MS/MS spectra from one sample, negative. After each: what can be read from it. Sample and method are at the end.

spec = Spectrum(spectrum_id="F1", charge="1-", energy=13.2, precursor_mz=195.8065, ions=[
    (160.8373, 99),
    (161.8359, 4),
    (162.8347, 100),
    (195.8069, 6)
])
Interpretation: Reads as inorganic or metal-containing ion. Retention 4.5 min.

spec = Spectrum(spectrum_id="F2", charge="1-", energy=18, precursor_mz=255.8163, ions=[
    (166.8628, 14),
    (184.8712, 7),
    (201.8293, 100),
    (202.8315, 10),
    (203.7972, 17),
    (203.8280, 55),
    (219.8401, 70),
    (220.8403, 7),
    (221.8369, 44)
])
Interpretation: Reads as inorganic or metal-containing ion. Retention 4.9 min.

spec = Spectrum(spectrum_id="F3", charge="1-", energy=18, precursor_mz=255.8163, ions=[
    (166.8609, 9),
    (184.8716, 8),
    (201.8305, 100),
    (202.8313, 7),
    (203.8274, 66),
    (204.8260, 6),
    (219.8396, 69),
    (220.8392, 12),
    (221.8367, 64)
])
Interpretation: Reads as inorganic or metal-containing ion. Retention 4.7 min.

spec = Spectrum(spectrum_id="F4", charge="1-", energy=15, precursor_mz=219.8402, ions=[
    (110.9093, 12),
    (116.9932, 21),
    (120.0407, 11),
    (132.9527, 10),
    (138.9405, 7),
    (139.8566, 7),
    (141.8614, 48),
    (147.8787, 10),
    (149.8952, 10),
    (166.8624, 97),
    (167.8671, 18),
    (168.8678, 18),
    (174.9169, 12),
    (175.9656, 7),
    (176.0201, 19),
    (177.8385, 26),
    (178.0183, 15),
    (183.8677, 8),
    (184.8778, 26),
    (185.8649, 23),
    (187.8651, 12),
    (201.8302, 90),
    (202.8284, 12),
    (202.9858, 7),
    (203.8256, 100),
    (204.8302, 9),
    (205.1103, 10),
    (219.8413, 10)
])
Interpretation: Reads as inorganic or metal-containing ion. A better scan would help confirm this. Retention 4.4 min.

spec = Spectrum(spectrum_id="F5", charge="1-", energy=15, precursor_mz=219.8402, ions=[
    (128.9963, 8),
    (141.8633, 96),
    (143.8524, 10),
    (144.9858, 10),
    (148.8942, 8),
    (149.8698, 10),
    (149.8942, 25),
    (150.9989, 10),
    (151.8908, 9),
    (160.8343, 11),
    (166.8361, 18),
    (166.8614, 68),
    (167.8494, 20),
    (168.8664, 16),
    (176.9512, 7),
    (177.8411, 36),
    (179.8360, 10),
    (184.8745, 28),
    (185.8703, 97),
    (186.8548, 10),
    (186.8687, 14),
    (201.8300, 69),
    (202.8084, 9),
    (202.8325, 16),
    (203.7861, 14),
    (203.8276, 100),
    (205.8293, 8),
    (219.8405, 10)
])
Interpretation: Reads as inorganic or metal-containing ion. A better scan would help confirm this. Retention 5.3 min.

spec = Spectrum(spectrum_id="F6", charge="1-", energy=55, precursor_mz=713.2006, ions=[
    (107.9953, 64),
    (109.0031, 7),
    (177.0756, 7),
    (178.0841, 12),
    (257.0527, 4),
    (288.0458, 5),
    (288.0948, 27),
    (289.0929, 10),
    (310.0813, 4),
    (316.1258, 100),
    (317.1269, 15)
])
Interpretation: Formula candidates: C30H37N2O18- 0.09. Retention 3.9 min.

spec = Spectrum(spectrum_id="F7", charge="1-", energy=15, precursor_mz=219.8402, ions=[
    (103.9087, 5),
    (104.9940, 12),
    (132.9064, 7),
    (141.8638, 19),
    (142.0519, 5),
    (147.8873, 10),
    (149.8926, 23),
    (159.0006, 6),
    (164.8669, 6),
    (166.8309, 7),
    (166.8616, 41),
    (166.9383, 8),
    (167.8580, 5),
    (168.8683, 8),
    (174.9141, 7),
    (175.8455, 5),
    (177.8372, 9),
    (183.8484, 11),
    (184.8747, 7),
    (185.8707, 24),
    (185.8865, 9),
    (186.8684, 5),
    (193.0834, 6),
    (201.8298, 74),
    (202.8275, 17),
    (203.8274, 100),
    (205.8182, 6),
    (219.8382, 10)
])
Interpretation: Reads as inorganic or metal-containing ion. A better scan would help confirm this. Retention 4.2 min.

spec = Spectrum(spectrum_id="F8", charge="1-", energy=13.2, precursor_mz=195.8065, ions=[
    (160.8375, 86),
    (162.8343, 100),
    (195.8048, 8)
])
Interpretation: Reads as inorganic or metal-containing ion. Retention 5.5 min.

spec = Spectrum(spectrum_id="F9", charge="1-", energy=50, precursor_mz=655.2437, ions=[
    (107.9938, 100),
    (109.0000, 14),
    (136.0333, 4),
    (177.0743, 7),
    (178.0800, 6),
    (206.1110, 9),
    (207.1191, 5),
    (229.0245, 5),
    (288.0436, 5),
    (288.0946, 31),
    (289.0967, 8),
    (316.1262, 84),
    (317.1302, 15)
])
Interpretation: Formula candidates: C25H43N4O14S- 0.33. Retention 4.3 min.

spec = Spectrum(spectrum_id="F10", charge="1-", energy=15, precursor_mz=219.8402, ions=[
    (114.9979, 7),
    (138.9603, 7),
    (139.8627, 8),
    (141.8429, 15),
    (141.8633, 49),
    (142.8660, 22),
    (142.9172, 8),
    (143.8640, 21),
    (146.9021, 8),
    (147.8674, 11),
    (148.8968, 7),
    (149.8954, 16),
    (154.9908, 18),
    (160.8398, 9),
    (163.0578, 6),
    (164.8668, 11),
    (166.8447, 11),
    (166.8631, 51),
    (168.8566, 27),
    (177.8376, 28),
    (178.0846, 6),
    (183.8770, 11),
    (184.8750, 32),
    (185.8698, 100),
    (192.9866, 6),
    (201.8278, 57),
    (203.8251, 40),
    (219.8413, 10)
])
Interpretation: Reads as inorganic or metal-containing ion. A better scan would help confirm this. Retention 5.5 min.

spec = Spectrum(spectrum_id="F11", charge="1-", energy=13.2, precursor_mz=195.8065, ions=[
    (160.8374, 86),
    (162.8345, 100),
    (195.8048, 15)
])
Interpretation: Reads as inorganic or metal-containing ion. Retention 4.9 min.

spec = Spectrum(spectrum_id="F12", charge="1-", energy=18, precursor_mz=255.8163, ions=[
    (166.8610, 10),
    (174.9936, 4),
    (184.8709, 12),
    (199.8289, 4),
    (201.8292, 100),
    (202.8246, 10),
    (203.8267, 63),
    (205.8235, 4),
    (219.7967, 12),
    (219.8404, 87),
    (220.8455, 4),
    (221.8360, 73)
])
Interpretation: Reads as inorganic or metal-containing ion. Retention 5.3 min.

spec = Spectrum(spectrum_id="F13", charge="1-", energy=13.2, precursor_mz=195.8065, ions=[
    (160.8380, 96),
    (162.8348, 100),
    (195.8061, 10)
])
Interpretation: Reads as inorganic or metal-containing ion. Retention 4.2 min.

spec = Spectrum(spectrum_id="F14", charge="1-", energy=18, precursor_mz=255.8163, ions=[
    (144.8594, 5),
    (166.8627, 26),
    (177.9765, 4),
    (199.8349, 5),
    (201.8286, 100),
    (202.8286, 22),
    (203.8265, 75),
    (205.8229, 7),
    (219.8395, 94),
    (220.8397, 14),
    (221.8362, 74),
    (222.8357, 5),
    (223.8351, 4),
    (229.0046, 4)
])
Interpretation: Reads as inorganic or metal-containing ion. Retention 4.3 min.

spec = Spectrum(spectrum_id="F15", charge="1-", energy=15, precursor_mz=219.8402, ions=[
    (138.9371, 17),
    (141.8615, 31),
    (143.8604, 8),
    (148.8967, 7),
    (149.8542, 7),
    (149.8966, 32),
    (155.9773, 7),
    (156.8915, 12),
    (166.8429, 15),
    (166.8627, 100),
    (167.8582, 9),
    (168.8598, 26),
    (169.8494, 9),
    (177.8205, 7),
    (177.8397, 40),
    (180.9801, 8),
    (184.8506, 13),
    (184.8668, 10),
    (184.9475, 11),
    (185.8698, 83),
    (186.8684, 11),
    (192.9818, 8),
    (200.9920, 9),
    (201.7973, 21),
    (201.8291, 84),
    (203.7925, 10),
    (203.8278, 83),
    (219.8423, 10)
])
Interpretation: Reads as inorganic or metal-containing ion. A better scan would help confirm this. Retention 5.0 min.

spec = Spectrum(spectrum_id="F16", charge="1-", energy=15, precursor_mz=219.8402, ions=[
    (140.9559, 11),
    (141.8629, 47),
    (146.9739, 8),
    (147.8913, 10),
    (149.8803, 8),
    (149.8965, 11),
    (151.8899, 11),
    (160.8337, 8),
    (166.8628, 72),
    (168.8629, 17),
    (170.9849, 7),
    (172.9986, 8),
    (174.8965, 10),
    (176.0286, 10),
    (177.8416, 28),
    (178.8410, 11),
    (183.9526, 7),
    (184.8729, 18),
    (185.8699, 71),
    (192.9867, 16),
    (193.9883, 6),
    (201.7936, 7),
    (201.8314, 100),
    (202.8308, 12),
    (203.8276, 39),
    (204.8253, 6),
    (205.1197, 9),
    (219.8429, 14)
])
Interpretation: Reads as inorganic or metal-containing ion. A better scan would help confirm this. Retention 4.6 min.

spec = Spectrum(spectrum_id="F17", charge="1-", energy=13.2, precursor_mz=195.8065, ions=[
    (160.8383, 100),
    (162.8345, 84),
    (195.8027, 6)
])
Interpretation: Reads as inorganic or metal-containing ion. Retention 5.3 min.

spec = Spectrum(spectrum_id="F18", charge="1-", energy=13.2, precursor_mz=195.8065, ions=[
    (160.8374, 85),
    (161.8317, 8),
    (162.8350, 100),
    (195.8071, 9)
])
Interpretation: Reads as inorganic or metal-containing ion. Retention 4.0 min.

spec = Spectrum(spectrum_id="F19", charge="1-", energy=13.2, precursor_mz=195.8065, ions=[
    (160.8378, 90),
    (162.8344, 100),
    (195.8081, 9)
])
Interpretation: Reads as inorganic or metal-containing ion. Retention 5.1 min.

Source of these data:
Source: Homo sapiens
Acquired on: Agilent 6550 QTOF
Preparation in this study: Chloroform-methanol (2:1) extraction split into aqueous and organic fractions, reconstituted in methanol-water with reserpine internal standard; HILIC and RPLC on Agilent 6550 Q-TOF, positive and negative ionization.
Clinical group: unexplained infertility
Material: follicular fluid
Method: RPLC negative mode
This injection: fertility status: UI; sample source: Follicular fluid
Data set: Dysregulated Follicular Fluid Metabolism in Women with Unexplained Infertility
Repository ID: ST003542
